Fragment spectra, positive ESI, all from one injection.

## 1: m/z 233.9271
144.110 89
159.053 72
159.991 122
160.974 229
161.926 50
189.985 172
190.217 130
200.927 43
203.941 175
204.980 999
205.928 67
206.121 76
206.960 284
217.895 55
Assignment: Likely inorganic or metal-containing ion. tR 4.4 min.

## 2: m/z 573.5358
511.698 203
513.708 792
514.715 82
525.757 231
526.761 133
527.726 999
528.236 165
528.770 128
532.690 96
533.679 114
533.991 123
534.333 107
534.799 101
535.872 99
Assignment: Likely inorganic or metal-containing ion. tR 18.7 min.

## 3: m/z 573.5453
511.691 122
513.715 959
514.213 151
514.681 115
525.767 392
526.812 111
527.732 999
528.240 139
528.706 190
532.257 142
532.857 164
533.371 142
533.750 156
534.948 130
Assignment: Likely inorganic or metal-containing ion. tR 18.8 min.

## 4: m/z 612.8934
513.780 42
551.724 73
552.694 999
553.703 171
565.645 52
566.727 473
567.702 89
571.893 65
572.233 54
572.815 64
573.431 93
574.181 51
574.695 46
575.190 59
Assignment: Likely inorganic or metal-containing ion. tR 19.0 min.

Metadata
Organism: Fungi
Instrument: amaZon X
Preparation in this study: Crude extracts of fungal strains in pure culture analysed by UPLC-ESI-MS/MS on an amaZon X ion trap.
Material: crude extract of pure fungal culture
Method: UPLC-ESI-MS/MS, amaZon X
Setting: root endosphere isolate
Data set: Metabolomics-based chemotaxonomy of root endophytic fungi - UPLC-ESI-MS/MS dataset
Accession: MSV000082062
